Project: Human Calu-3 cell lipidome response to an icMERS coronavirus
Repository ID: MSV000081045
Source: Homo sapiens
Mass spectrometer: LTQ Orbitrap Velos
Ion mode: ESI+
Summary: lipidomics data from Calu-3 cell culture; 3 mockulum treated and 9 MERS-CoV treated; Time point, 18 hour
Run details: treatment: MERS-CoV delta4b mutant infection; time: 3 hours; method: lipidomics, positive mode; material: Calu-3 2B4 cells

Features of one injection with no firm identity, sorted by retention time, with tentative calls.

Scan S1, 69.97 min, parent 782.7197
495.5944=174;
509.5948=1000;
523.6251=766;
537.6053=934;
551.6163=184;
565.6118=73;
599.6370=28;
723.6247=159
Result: Tentative composition C48H96NO6+.

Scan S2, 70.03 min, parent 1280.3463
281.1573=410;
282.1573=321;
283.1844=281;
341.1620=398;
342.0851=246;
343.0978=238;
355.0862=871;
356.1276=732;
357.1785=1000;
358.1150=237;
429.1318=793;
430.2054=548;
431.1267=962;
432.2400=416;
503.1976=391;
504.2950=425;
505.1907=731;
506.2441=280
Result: Likely siloxane background ion. A better scan would help confirm this. Estimated probability 0.93.

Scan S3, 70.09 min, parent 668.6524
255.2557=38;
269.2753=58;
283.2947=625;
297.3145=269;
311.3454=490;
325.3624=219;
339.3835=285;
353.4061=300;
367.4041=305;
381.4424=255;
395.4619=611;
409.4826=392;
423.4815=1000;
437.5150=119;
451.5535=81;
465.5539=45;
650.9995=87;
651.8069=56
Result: Tentative composition C42H86NO4+.

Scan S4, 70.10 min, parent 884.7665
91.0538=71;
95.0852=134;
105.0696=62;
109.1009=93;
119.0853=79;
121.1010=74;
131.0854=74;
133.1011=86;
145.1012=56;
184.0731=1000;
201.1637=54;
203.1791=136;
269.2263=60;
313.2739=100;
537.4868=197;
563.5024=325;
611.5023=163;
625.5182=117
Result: Fragments with one fitting formula: 145.1012 C11H13+, 133.1011 C10H13+, 131.0854 C10H11+, 121.1010 C9H13+, 119.0853 C9H11+, 109.1009 C8H13+, 105.0696 C8H9+, 95.0852 C7H11+, 91.0538 C7H7+.

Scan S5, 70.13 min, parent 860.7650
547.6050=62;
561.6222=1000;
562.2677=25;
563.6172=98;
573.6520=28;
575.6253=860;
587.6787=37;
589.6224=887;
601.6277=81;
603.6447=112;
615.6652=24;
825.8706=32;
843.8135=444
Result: Composition C54H102NO6+; not identified further. A better scan would help confirm this.

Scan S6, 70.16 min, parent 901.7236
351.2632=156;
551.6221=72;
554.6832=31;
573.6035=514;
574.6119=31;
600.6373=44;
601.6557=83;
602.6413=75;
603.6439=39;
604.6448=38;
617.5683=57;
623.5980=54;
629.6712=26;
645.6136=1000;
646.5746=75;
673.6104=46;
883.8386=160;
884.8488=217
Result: Tentative composition C57H98NaO6+. A better scan would help confirm this.

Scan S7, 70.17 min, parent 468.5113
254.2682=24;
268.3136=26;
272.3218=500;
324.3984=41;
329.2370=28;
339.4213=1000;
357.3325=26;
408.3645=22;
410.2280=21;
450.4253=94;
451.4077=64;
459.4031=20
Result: Composition C31H66NO+; not identified further. A better scan would help confirm this. Some main peaks are unassigned, so the spectrum may be mixed.

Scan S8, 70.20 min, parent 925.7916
95.0851=397 (C7H11+);
96.0885=136;
97.1008=155 (C7H13+);
109.1009=283 (C8H13+);
121.1011=234 (C9H13+);
131.0854=174 (C10H11+);
135.1166=167 (C10H15+);
184.0731=144 (C9H12O4+•);
265.2524=153 (C18H33O+);
266.2556=142;
577.5180=153 (C37H69O4+);
578.5214=654;
579.5247=1000 (C39H67N2O+);
580.5276=584 (C36H70NO4+);
625.5109=256;
626.5148=280 (C40H68NO4+);
651.5245=216 (C42H69NO4+•);
652.5283=208 (C42H70NO4+)
Result: Tentative composition C58H105N2O6+. Another ion of the same compound would help confirm this. Estimated probability 0.72.

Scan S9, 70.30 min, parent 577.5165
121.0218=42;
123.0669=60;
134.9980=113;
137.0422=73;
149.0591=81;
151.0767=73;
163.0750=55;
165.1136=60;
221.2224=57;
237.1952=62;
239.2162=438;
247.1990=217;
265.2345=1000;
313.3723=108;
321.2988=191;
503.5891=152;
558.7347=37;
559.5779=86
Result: Composition C37H69O4+; not identified further. A better scan would help confirm this.

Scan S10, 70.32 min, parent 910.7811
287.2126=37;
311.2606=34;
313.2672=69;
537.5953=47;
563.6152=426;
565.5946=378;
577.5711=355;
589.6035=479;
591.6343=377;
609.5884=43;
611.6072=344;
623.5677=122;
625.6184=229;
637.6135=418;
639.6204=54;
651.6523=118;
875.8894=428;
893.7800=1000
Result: Tentative composition C58H104NO6+.

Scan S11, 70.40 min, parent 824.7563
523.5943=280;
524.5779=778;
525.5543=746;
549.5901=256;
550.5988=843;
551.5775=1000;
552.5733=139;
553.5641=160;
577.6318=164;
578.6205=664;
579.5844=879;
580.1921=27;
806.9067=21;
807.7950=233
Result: Tentative composition C51H100NO6+. What was isolated is the M+2 isotope of that ion.

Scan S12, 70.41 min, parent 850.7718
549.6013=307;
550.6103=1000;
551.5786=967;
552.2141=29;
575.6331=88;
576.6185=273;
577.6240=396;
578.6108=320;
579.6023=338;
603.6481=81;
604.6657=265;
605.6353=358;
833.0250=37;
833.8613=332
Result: Tentative composition C53H102NO6+. What was isolated is the M+2 isotope of that ion.

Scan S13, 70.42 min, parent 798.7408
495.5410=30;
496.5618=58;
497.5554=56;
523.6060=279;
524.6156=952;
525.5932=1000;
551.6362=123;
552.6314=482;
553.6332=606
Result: Tentative composition C49H98NO6+. What was isolated is the M+2 isotope of that ion.

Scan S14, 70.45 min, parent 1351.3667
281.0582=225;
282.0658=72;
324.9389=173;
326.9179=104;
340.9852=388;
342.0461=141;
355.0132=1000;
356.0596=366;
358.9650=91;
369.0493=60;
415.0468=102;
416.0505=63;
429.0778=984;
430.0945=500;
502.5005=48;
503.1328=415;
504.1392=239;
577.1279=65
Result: Likely siloxane background ion. A better scan would help confirm this. Estimated probability 0.93.

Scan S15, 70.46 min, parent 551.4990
95.0852=690 (C7H11+);
96.0885=91;
97.1009=262 (C7H13+);
109.1010=494 (C8H13+);
110.1043=59;
111.1166=116 (C8H15+);
121.1011=103 (C9H13+);
123.1167=284 (C9H15+);
135.1167=109 (C10H15+);
136.1201=49;
137.1325=142 (C10H17+);
149.1326=54 (C11H17+);
151.1482=58 (C11H19+);
211.2056=70 (C14H27O+);
221.2266=45 (C16H29+);
239.2369=226 (C16H31O+);
266.2559=43;
551.5010=1000 (C35H67O4+ (precursor))
Result: Tentative composition C35H67O4+. A better scan would help confirm this. Estimated probability 0.79.
